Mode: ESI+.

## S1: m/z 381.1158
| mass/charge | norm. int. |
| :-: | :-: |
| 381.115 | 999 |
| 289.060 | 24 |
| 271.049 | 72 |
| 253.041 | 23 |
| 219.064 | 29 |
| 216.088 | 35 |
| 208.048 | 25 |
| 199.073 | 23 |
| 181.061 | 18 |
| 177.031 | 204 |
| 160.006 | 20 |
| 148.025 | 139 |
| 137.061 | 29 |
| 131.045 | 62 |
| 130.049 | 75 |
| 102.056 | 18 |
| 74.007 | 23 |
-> Losses from the precursor: C6H10O5 to 219.064. Low-mass fragments fit 130.049 C5H8NO3+. Eluted at 2.5 min.

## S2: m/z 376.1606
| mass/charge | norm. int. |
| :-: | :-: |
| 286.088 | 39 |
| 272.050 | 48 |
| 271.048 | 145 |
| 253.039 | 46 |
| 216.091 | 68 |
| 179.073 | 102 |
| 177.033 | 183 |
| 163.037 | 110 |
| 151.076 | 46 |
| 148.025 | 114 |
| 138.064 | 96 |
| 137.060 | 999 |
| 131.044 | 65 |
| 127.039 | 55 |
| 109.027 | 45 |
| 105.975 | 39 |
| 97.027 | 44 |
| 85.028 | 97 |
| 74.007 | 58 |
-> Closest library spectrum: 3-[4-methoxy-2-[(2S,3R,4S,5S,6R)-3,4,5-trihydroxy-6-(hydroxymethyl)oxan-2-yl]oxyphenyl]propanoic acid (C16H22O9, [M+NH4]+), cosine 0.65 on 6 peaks; too weak to name it. Low-mass fragments fit 85.028 C4H5O2+. Eluted at 2.5 min.

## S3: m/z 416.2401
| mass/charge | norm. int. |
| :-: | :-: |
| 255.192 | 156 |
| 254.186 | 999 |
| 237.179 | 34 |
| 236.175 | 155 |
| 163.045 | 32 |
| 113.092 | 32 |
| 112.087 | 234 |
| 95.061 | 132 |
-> Likely formula C19H33N3O7 ([M+H]+, ion C19H34N3O7+). Estimated probability 0.81. Eluted at 1.4 min.
Peak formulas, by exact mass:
254.186: C13H24N3O2+ (C6H10O5 lost)
236.175: C13H22N3O+ (C6H12O6 lost)
112.087: C5H10N3+
95.061: C5H7N2+

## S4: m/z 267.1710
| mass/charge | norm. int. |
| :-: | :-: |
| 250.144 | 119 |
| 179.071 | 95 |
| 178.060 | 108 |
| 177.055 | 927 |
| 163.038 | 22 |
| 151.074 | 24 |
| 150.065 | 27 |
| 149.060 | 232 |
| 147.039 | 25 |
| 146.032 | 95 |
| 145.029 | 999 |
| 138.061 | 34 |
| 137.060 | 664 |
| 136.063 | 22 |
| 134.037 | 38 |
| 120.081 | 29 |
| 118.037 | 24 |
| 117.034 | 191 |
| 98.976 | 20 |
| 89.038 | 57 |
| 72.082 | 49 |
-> Best ion formula, uncertain: C14H23N2O3+. Estimated probability 0.68. Eluted at 1.1 min.
Chance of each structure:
15% COc1cc(CCC(=O)NCCCCN)ccc1O as [M+H]+
13% COc1cc(C=CC(=O)NCC(C)C)ccc1O as [M+NH4]+
4% N-butyl-3-(4-hydroxy-3-methoxyphenyl)prop-2-enamide, CCCCNC(=O)C=Cc1ccc(O)c(OC)c1 as [M+NH4]+
68% not listed
Peak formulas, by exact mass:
250.144: C14H20NO3+ (NH3 lost)
179.071: C10H11O3+ (C4H12N2 lost)
149.060: C9H9O2+ (C5H14N2O lost)
145.029: C9H5O2+ (C5H18N2O lost)
137.060: C8H9O2+ (C6H14N2O lost)
117.034: C8H5O+ (C6H18N2O2 lost)
89.038: C7H5+ (C7H18N2O3 lost)
72.082: C4H10N+ (C10H13NO3 lost)

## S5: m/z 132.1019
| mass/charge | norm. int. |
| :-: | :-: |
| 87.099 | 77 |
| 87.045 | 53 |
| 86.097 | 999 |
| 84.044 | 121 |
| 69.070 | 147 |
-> [M+H]+ of C6H13NO2; a weak lead is Leucine, CC(C)CC(N)C(=O)O or something close to it. Estimated probability 0.62. Eluted at 0.4 min.
Chance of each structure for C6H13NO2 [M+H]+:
62% Leucine, CC(C)CC(N)C(=O)O
5% Isoleucine, CCC(C)C(N)C(=O)O
33% not listed
Peak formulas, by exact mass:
87.045: C4H7O2+ (C2H7N lost)
86.097: C5H12N+ (CH2O2 lost)
84.044: C4H6NO+ (C2H8O lost)
69.070: C5H9+ (CH5NO2 lost)

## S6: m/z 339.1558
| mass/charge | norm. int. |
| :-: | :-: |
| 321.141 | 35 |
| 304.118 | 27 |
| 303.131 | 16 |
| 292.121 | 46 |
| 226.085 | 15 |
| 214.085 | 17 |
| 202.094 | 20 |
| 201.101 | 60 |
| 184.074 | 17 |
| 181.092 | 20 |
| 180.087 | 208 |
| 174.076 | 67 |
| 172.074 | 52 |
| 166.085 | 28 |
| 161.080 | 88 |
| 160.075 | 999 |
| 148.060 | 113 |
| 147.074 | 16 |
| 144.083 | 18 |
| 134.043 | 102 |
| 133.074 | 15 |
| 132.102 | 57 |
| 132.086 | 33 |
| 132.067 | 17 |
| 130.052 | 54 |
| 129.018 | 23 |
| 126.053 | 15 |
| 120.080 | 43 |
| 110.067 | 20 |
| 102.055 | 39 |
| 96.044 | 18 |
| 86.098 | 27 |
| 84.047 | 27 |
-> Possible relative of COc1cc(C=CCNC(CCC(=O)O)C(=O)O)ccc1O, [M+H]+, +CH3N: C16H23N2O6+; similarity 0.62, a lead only. Eluted at 0.5 min.

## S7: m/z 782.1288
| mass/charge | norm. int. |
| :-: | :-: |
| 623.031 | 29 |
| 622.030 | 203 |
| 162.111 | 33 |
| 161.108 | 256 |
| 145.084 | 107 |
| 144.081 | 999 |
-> Low-mass fragments fit 161.108 C10H13N2+, 144.081 C10H10N+. Eluted at 1.3 min.

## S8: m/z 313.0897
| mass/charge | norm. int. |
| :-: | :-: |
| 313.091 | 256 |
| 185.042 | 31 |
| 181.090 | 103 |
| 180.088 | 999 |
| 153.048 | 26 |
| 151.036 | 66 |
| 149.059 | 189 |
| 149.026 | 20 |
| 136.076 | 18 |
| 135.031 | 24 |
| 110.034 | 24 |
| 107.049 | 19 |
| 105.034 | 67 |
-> The ion is C12H18NaO8+. This ion alone may not settle the call. Some main peaks are unassigned, so the spectrum may be mixed. Eluted at 0.8 min.

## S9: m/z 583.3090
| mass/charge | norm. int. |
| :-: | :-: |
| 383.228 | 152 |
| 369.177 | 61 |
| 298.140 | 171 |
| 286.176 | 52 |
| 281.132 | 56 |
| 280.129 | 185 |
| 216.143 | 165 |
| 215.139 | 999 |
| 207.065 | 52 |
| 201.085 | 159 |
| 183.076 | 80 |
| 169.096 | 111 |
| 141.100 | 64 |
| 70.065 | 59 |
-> Likely formula C26H42N6O9 ([M+H]+, ion C26H43N6O9+). Estimated probability 0.80. Eluted at 2.8 min.
Peak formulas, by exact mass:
369.177: C16H25N4O6+
298.140: C13H20N3O5+
286.176: C13H24N3O4+
280.129: C13H18N3O4+
215.139: C10H19N2O3+
207.065: C11H11O4+
201.085: C6H11N5O3+•
183.076: C8H11N2O3+
70.065: C4H8N+

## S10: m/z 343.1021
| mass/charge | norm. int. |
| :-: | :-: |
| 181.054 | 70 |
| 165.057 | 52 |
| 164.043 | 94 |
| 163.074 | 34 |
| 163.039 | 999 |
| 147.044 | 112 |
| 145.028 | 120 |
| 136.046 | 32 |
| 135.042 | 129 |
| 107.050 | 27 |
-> [M+H]+ of C15H18O9; a weak lead is Caffeic acid hexoside, O=C(C=Cc1ccc(O)c(O)c1)OC1OC(CO)C(O)C(O)C1O or something close to it. Estimated probability 0.59. Eluted at 1.9 min.
Chance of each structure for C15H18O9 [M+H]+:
59% Caffeic acid hexoside, O=C(C=Cc1ccc(O)c(O)c1)OC1OC(CO)C(O)C(O)C1O
4% Caffeic acid 3-glucoside, O=C(O)C=Cc1ccc(O)c(OC2OC(CO)C(O)C(O)C2O)c1
37% not listed
Peak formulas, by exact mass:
163.039: C9H7O3+ (C6H12O6 lost)
147.044: C9H7O2+ (C6H12O7 lost)
145.028: C9H5O2+ (C6H14O7 lost)

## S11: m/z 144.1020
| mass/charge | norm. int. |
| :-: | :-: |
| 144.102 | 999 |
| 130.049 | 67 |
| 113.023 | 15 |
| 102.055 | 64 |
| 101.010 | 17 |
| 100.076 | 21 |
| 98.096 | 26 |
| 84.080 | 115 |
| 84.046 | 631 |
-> Best ion formula, uncertain: C7H14NO2+. This ion alone may not settle the call. Eluted at 0.3 min.

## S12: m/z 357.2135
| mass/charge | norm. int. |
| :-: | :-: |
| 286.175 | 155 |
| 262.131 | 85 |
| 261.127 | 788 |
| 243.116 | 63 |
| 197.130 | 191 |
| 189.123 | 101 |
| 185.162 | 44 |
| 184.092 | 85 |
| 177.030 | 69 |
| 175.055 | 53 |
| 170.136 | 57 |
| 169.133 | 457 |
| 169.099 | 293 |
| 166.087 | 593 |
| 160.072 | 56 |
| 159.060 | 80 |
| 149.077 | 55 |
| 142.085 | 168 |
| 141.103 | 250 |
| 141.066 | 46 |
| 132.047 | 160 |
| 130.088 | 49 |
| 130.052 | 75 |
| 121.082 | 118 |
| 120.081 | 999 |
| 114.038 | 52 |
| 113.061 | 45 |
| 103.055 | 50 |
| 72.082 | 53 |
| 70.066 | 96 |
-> Likely formula C16H28N4O5 ([M+H]+, ion C16H29N4O5+). Estimated probability 0.84. Eluted at 0.6 min.
Chance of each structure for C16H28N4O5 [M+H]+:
13% CC(N)C(=O)N1CCCC1C(=O)NC(C(=O)NC(C)C(=O)O)C(C)C (in silico)
87% not listed
Peak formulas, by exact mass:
286.175: C13H24N3O4+ (C3H5NO lost)
189.123: C8H17N2O3+ (C8H12N2O2 lost)
184.092: C4H14N3O5+ (C12H15N lost)
177.030: C8H5N2O3+ (C8H24N2O2 lost)
169.133: C9H17N2O+ (C7H12N2O4 lost)
166.087: C9H12NO2+ (C7H17N3O3 lost)
160.072: C5H10N3O3+ (C11H19NO2 lost)
141.103: C7H13N2O+
141.066: C6H9N2O2+
120.081: C8H10N+
113.061: C6H9O2+
103.055: C8H7+
72.082: C4H10N+

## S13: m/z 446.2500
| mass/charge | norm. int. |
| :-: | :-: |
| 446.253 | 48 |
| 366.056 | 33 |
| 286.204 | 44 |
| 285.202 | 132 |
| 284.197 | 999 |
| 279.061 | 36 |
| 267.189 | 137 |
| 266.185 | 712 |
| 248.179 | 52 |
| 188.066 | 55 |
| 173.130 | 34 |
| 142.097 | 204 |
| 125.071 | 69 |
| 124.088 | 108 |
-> Likely formula C20H35N3O8 ([M+H]+, ion C20H36N3O8+). Estimated probability 0.80. Eluted at 1.0 min.
Peak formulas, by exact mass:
446.253: precursor
284.197: C14H26N3O3+ (C6H10O5 lost)
266.185: C14H24N3O2+ (C6H12O6 lost)
188.066: C6H10N3O4+
142.097: C6H12N3O+
125.071: C6H9N2O+
124.088: C6H10N3+

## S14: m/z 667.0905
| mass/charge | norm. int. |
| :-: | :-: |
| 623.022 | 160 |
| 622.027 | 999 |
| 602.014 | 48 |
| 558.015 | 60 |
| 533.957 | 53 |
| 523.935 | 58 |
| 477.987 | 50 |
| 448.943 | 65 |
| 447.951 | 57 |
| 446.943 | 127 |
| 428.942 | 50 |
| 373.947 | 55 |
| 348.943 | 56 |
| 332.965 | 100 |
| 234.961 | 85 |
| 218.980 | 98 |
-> Likely inorganic or metal-containing ion. Estimated probability 0.65. Eluted at 0.2 min.

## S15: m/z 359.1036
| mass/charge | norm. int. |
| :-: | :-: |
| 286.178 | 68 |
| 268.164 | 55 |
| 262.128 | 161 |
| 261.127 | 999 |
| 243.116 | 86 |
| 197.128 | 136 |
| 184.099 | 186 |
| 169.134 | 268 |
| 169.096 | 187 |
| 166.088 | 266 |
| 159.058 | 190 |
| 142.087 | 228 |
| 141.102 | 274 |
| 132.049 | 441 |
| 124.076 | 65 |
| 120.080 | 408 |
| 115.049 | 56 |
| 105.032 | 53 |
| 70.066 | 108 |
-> Likely Phosphopantetheine, CC(C)(COP(=O)(O)O)C(O)C(=O)NCCC(=O)NCCS (C11H23N2O7PS, [M+H]+). Estimated probability 0.77. Eluted at 0.6 min.
Chance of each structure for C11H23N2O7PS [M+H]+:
77% Phosphopantetheine, CC(C)(COP(=O)(O)O)C(O)C(=O)NCCC(=O)NCCS
23% not listed
Peak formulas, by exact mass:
261.127: C11H21N2O3S+ from *CC(C)(C)C(O)C(=O)NCCC(=O)NCCS
197.128: C10H17N2O2+ (CH7O5PS lost)
169.134: C9H17N2O+ (C2H7O6PS lost)
159.058: C6H11N2OS+
142.087: C7H12NO2+
141.102: C7H13N2O+
124.076: C7H10NO+
120.080: C8H10N+
70.066: C4H8N+

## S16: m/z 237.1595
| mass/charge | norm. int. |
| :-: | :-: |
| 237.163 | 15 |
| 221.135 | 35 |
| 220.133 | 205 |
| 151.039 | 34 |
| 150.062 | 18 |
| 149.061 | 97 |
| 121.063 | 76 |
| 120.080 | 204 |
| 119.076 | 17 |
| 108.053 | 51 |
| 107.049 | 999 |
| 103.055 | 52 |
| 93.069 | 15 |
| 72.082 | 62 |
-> Tentatively N-(4-aminobutyl)-3-(4-hydroxyphenyl)propanimidic acid, NCCCCNC(=O)CCc1ccc(O)cc1 (C13H20N2O2, [M+H]+). Estimated probability 0.62. Eluted at 0.7 min.
Chance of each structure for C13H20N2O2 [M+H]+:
62% N-(4-aminobutyl)-3-(4-hydroxyphenyl)propanimidic acid, NCCCCNC(=O)CCc1ccc(O)cc1
3% N-(4-aminobutyl)-3-(2-hydroxyphenyl)propanamide, NCCCCNC(=O)CCc1ccccc1O
35% not listed
Peak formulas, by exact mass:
220.133: C13H18NO2+ (NH3 lost)
149.061: C9H9O2+ (C4H12N2 lost)
120.080: C8H10N+ (C5H11NO2 lost)
107.049: C7H7O+ (C6H14N2O lost)
103.055: C8H7+ (C5H14N2O2 lost)
72.082: C4H10N+ (C9H11NO2 lost)

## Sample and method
Source given for the study: food metagenome
Mass spectrometer: maXis
Preparation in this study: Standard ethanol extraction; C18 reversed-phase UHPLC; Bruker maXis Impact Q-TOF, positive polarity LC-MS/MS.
Sample metadata: material: tomato; method: C18 RP-UHPLC, positive mode, maXis Impact; treatment: raw; extract: ethanol
Data set: GFOP - Food - Plate12 fruit vegetable
